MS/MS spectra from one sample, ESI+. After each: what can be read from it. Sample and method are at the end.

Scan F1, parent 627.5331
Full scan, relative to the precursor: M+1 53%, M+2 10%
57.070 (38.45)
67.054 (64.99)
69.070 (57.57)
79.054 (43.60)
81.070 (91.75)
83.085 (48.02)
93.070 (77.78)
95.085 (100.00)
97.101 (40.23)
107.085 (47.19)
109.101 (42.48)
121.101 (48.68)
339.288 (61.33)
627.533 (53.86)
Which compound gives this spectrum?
Likely formula C41H72O5 ([M+H-H2O]+, ion C41H71O4+). Likely class: Glycerolipids. Confidence 0.86. It comes off at 10.9 min.
Peak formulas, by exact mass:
- 57.070: C4H9+
- 67.054: C5H7+
- 69.070: C5H9+
- 79.054: C6H7+
- 81.070: C6H9+
- 83.085: C6H11+
- 93.070: C7H9+
- 95.085: C7H11+
- 97.101: C7H13+
- 107.085: C8H11+
- 109.101: C8H13+
- 121.101: C9H13+
- 339.288: C21H39O3+
- 627.533: C41H71O4+ (precursor)

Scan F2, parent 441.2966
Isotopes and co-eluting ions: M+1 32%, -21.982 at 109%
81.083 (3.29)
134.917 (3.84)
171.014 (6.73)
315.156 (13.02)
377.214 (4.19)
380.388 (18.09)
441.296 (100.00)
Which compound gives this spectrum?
Tentative composition C26H42NaO4+. A better scan would help confirm this. It comes off at 10.7 min.

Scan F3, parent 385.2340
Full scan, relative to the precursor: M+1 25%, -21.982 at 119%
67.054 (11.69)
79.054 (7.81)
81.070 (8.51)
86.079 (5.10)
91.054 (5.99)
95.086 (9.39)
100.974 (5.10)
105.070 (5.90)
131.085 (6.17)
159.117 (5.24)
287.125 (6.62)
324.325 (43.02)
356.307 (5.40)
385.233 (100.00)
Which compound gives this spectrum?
Tentative composition C22H34NaO4+. A better scan would help confirm this. Confidence 0.90. It comes off at 10.7 min.
Peak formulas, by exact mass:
- 67.054: C5H7+
- 79.054: C6H7+
- 81.070: C6H9+
- 91.054: C7H7+
- 95.086: C7H11+
- 105.070: C8H9+
- 131.085: C10H11+
- 159.117: C12H15+
- 287.125: C15H20NaO4+
- 385.233: C22H34NaO4+ (precursor)

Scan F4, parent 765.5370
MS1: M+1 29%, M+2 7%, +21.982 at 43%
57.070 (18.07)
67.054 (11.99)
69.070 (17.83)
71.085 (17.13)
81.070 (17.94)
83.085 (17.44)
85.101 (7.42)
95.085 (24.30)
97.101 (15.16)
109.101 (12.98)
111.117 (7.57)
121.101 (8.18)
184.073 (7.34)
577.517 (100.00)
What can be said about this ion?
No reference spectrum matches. Formula: undetermined. Fragments with one fitting formula: 121.101 C9H13+, 111.117 C8H15+, 109.101 C8H13+, 97.101 C7H13+, 95.085 C7H11+, 85.101 C6H13+, 83.085 C6H11+, 81.070 C6H9+, 71.085 C5H11+, 69.070 C5H9+, 67.054 C5H7+, 57.070 C4H9+. It comes off at 11.0 min.

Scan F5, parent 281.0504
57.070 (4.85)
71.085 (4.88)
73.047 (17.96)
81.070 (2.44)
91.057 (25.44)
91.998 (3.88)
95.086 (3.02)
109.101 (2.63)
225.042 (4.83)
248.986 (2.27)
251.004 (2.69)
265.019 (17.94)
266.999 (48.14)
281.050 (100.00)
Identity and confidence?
Reads as siloxane background ion. Confidence 0.95. It comes off at 11.1 min.

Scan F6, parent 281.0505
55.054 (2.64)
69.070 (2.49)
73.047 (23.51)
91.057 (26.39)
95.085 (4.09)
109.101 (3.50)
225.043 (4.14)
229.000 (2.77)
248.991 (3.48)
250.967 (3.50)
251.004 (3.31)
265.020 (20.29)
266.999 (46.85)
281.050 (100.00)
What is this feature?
Reads as siloxane background ion. Confidence 0.95. It comes off at 10.9 min.

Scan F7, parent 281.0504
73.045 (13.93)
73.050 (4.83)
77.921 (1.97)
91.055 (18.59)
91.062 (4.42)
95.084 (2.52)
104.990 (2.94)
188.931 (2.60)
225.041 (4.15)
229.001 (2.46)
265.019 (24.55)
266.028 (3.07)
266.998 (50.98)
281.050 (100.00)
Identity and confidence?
Reads as siloxane background ion. Confidence 0.95. It comes off at 11.0 min.

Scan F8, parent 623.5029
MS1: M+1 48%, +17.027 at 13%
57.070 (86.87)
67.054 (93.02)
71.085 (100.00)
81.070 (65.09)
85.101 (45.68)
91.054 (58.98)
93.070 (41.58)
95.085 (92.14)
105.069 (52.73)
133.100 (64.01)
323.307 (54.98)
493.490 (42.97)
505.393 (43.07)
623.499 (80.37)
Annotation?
Tentative composition C41H67O4+. It comes off at 10.6 min.
Peak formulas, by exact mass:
- 57.070: C4H9+
- 67.054: C5H7+
- 71.085: C5H11+
- 81.070: C6H9+
- 85.101: C6H13+
- 91.054: C7H7+
- 93.070: C7H9+
- 95.085: C7H11+
- 105.069: C8H9+
- 133.100: C10H13+
- 623.499: C41H67O4+ (precursor)

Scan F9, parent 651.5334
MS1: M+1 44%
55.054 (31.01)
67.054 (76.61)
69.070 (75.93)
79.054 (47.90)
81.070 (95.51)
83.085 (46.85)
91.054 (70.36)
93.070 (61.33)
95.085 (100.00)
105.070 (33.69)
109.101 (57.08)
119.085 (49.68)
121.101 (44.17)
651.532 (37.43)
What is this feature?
Tentative composition C43H71O4+. It comes off at 10.9 min.
Peak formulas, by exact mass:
- 55.054: C4H7+
- 67.054: C5H7+
- 69.070: C5H9+
- 79.054: C6H7+
- 81.070: C6H9+
- 83.085: C6H11+
- 91.054: C7H7+
- 93.070: C7H9+
- 95.085: C7H11+
- 105.070: C8H9+
- 109.101: C8H13+
- 119.085: C9H11+
- 121.101: C9H13+
- 651.532: C43H71O4+ (precursor)

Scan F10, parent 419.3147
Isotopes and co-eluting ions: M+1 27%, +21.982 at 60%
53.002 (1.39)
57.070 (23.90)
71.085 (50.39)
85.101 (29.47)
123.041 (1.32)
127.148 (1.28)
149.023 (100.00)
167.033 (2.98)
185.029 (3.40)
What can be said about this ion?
Likely formula C26H42O4 ([M+H]+, ion C26H43O4+). Likely class: Benzene and substituted derivatives. Confidence 0.99. It comes off at 10.6 min.
Structure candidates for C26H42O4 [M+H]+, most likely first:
- Diisononyl phthalate, CC(C)CCCCCCOC(=O)c1ccccc1C(=O)OCCCCCCC(C)C, p=0.30
- Bis(3,5,5-trimethylhexyl) phthalate, CC(CCOC(=O)c1ccccc1C(=O)OCCC(C)CC(C)(C)C)CC(C)(C)C, p=0.05
- bis(2,4-dimethylheptyl) benzene-1,2-dicarboxylate, CCCC(C)CC(C)COC(=O)c1ccccc1C(=O)OCC(C)CC(C)CCC, p=0.03
- none of these, p=0.62
Peak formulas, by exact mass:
- 57.070: C4H9+
- 71.085: C5H11+
- 85.101: C6H13+
- 149.023: C8H5O3+

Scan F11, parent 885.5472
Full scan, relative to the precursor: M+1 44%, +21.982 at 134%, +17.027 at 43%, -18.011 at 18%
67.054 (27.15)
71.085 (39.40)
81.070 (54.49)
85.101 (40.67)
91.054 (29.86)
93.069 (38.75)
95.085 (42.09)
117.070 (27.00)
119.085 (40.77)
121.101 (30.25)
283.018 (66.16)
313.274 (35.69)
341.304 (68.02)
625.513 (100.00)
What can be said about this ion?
Likely formula C45H83O13P ([M+Na]+, ion C45H83NaO13P+). A better scan would help confirm this. Confidence 0.91. It comes off at 10.8 min.
Peak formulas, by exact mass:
- 67.054: C5H7+
- 71.085: C5H11+
- 81.070: C6H9+
- 85.101: C6H13+
- 91.054: C7H7+
- 93.069: C7H9+
- 95.085: C7H11+
- 117.070: C9H9+
- 119.085: C9H11+
- 121.101: C9H13+
- 283.018: C6H13NaO9P+
- 313.274: C19H37O3+
- 341.304: C21H41O3+

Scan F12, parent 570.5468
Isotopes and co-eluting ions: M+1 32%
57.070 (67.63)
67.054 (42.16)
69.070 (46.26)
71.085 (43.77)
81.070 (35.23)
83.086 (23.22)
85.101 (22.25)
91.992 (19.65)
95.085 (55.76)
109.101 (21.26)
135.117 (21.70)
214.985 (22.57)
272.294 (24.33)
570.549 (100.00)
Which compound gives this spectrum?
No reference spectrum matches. Formula candidates: C35H72NO4+ (score 0.38, explains 80%). Fragments with one fitting formula: 135.117 C10H15+, 109.101 C8H13+, 95.085 C7H11+, 85.101 C6H13+, 83.086 C6H11+, 81.070 C6H9+, 71.085 C5H11+, 69.070 C5H9+, 67.054 C5H7+, 57.070 C4H9+. It comes off at 10.6 min.

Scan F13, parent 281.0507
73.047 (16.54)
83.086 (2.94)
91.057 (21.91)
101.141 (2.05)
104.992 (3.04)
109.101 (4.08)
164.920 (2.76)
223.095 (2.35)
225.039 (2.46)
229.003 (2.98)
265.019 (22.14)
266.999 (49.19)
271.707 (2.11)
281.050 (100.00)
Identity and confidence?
Reads as siloxane background ion. Confidence 0.95. It comes off at 10.5 min.

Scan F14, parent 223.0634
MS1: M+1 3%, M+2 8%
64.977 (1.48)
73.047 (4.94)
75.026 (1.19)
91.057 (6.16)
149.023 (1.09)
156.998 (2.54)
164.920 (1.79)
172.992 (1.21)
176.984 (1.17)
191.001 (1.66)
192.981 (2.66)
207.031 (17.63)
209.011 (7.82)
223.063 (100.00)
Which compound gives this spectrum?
Reads as siloxane background ion. Confidence 0.95. It comes off at 10.5 min.

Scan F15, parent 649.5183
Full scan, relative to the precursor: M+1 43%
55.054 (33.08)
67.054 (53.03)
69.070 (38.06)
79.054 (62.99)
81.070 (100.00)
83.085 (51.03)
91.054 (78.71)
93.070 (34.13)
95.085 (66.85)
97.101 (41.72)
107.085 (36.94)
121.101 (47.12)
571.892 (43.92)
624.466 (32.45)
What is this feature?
Likely formula C43H70O5 ([M+H-H2O]+, ion C43H69O4+). Likely class: Glycerolipids. A better scan would help confirm this. Confidence 0.82. It comes off at 10.7 min.
Peak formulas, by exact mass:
- 55.054: C4H7+
- 67.054: C5H7+
- 69.070: C5H9+
- 79.054: C6H7+
- 81.070: C6H9+
- 83.085: C6H11+
- 91.054: C7H7+
- 93.070: C7H9+
- 95.085: C7H11+
- 97.101: C7H13+
- 107.085: C8H11+
- 121.101: C9H13+

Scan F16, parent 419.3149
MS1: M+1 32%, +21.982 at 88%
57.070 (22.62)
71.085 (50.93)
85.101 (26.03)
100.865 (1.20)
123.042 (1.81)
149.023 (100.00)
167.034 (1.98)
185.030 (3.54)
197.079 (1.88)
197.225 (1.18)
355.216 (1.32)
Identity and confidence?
Likely formula C26H42O4 ([M+H]+, ion C26H43O4+). Likely class: Benzene and substituted derivatives. Confidence 0.99. It comes off at 10.8 min.
Structure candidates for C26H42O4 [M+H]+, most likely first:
- Diisononyl phthalate, CC(C)CCCCCCOC(=O)c1ccccc1C(=O)OCCCCCCC(C)C, p=0.30
- Bis(3,5,5-trimethylhexyl) phthalate, CC(CCOC(=O)c1ccccc1C(=O)OCCC(C)CC(C)(C)C)CC(C)(C)C, p=0.05
- bis(2,4-dimethylheptyl) benzene-1,2-dicarboxylate, CCCC(C)CC(C)COC(=O)c1ccccc1C(=O)OCC(C)CC(C)CCC, p=0.03
- none of these, p=0.62
Peak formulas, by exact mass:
- 57.070: C4H9+
- 71.085: C5H11+
- 85.101: C6H13+
- 149.023: C8H5O3+

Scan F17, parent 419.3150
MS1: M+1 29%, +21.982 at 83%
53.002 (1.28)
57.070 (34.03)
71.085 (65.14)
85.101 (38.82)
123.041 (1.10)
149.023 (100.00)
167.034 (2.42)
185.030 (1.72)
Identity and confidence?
Likely formula C26H42O4 ([M+H]+, ion C26H43O4+). Likely class: Benzene and substituted derivatives. Confidence 0.99. It comes off at 10.5 min.
Structure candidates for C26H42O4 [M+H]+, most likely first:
- Diisononyl phthalate, CC(C)CCCCCCOC(=O)c1ccccc1C(=O)OCCCCCCC(C)C, p=0.30
- Bis(3,5,5-trimethylhexyl) phthalate, CC(CCOC(=O)c1ccccc1C(=O)OCCC(C)CC(C)(C)C)CC(C)(C)C, p=0.05
- bis(2,4-dimethylheptyl) benzene-1,2-dicarboxylate, CCCC(C)CC(C)COC(=O)c1ccccc1C(=O)OCC(C)CC(C)CCC, p=0.03
- none of these, p=0.62
Peak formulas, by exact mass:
- 57.070: C4H9+
- 71.085: C5H11+
- 85.101: C6H13+
- 149.023: C8H5O3+

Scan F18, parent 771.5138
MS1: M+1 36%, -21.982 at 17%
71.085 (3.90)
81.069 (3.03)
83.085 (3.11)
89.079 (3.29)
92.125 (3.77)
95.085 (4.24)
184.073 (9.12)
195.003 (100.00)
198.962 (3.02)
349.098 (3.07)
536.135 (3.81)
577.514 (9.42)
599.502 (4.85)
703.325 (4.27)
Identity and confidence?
Tentative composition C40H77NaO10P+. It comes off at 11.0 min.
Peak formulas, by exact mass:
- 95.085: C7H11+
- 195.003: C3H9NaO6P+
- 577.514: C35H70NaO4+
- 599.502: C39H67O4+

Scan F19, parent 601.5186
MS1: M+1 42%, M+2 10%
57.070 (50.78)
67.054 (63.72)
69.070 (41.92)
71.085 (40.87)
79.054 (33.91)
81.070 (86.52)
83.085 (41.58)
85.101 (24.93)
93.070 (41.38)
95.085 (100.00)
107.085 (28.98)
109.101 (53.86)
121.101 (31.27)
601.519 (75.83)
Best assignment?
Likely formula C39H70O5 ([M+H-H2O]+, ion C39H69O4+). Likely class: Glycerolipids. Confidence 0.89. It comes off at 10.7 min.
Peak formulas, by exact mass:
- 57.070: C4H9+
- 67.054: C5H7+
- 69.070: C5H9+
- 71.085: C5H11+
- 79.054: C6H7+
- 81.070: C6H9+
- 83.085: C6H11+
- 85.101: C6H13+
- 93.070: C7H9+
- 95.085: C7H11+
- 107.085: C8H11+
- 109.101: C8H13+
- 121.101: C9H13+
- 601.519: C39H69O4+ (precursor)

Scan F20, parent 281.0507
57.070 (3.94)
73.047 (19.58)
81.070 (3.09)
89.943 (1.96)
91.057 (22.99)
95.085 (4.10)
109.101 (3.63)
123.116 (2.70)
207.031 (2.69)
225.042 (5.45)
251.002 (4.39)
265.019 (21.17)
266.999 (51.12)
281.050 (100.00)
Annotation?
Reads as siloxane background ion. Confidence 0.95. It comes off at 10.8 min.

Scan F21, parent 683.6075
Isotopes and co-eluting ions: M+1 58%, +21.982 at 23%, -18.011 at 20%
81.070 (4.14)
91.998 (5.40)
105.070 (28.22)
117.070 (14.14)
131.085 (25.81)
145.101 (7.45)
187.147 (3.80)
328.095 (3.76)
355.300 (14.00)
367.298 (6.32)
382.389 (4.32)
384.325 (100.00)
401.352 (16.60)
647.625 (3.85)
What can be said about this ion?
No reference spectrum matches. Formula candidates: C44H79N2O3+ (score 0.78, explains 69%). Top candidate: [M+H]+ of C44H78N2O3. Assuming C44H79N2O3+: main product ions: 401.352 C26H45N2O+, 384.325 C26H42NO+, 367.298 C26H39O+, 355.300 C25H39O+, 145.101 C11H13+, 131.085 C10H11+, 117.070 C9H9+, 105.070 C8H9+, 81.070 C6H9+. It comes off at 10.8 min.

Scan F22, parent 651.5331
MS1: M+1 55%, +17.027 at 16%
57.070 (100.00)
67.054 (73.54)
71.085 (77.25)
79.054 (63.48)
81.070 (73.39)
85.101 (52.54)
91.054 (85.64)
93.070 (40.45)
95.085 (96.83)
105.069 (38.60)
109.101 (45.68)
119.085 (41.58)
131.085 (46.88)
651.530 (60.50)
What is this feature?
Tentative composition C43H71O4+. It comes off at 11.1 min.
Peak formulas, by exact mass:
- 57.070: C4H9+
- 67.054: C5H7+
- 71.085: C5H11+
- 79.054: C6H7+
- 81.070: C6H9+
- 85.101: C6H13+
- 91.054: C7H7+
- 93.070: C7H9+
- 95.085: C7H11+
- 105.069: C8H9+
- 109.101: C8H13+
- 119.085: C9H11+
- 131.085: C10H11+
- 651.530: C43H71O4+ (precursor)

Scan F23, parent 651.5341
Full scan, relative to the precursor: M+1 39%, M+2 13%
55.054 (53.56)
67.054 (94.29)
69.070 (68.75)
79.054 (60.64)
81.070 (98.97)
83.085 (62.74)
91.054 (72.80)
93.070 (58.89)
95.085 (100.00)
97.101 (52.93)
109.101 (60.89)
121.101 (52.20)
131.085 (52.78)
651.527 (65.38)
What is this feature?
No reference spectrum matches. Formula candidates: C43H71O4+ (score 0.83, explains 96%). Top candidate: [M+H]+ of C43H70O4. Assuming C43H71O4+: peaks explained: 131.085 C10H11+, 121.101 C9H13+, 109.101 C8H13+, 97.101 C7H13+, 95.085 C7H11+, 93.070 C7H9+, 91.054 C7H7+, 83.085 C6H11+, 81.070 C6H9+, 79.054 C6H7+, 69.070 C5H9+, 67.054 C5H7+, 55.054 C4H7+. It comes off at 10.8 min.

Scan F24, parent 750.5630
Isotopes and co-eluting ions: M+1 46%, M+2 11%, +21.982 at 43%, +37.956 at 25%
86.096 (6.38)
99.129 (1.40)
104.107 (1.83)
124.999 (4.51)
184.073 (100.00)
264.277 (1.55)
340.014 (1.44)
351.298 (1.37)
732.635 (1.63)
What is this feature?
Composition C40H81NO9P+; not identified further. Confidence 1.00. It comes off at 10.7 min.
Peak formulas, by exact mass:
- 86.096: C5H12N+
- 124.999: C2H6O4P+
- 184.073: C5H15NO4P+

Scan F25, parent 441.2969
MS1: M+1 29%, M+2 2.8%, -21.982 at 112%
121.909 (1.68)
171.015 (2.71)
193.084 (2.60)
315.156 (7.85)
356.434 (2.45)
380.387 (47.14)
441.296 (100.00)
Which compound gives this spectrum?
Tentative composition C26H42NaO4+. A better scan would help confirm this. It comes off at 10.5 min.

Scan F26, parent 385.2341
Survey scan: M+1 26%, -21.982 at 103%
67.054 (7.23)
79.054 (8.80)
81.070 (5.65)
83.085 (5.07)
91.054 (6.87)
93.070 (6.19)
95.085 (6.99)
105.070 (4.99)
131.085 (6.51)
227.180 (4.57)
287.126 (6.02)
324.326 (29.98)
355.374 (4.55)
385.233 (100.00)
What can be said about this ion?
Composition C22H34NaO4+; not identified further. Confidence 0.91. It comes off at 10.5 min.
Peak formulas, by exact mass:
- 67.054: C5H7+
- 79.054: C6H7+
- 81.070: C6H9+
- 83.085: C6H11+
- 91.054: C7H7+
- 93.070: C7H9+
- 95.085: C7H11+
- 105.070: C8H9+
- 131.085: C10H11+
- 227.180: C17H23+
- 287.126: C15H20NaO4+
- 385.233: C22H34NaO4+ (precursor)

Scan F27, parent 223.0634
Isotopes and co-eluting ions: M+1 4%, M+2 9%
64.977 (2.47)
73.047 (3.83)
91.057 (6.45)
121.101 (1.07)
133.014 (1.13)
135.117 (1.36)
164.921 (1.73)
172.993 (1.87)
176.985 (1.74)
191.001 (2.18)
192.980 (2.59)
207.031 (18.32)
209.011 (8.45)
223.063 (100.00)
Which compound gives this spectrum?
Reads as siloxane background ion. Confidence 0.95. It comes off at 10.8 min.

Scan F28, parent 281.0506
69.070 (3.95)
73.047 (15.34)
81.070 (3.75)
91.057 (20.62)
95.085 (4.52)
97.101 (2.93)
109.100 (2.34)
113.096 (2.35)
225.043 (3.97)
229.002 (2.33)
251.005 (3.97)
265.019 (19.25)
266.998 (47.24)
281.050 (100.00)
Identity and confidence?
Reads as siloxane background ion. Confidence 0.95. It comes off at 10.6 min.

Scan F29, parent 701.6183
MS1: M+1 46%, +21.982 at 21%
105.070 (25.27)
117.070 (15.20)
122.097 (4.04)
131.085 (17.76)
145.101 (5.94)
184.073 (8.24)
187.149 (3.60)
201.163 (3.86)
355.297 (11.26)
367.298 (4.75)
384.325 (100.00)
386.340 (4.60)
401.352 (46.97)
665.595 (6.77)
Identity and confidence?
Tentative composition C44H81N2O4+. Likely class: Fatty Acyls. Confidence 0.67. It comes off at 10.7 min.
Structure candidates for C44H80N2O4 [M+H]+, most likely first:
- CCCCCCC(O)CCCCCCCCCCC(=O)NCc1cccc(CNC(=O)CCCCCCCCCCC(O)CCCCCC)c1, p=0.33
- none of these, p=0.67
Peak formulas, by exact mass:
- 105.070: C8H9+
- 117.070: C9H9+
- 122.097: C8H12N+
- 131.085: C10H11+
- 145.101: C11H13+
- 367.298: C26H39O+
- 384.325: C26H42NO+
- 386.340: C26H44NO+
- 401.352: C26H45N2O+
- 665.595: C44H77N2O2+

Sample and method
Organism or sample type: Homo sapiens
MS platform: Thermo Q Exactive Orbitrap
This injection: treatment: 13C3 serine tracer; genotype: wild type; material: lung cancer cells; method: reversed phase C18, positive mode; strain: A549; time: 24 hours
Dataset: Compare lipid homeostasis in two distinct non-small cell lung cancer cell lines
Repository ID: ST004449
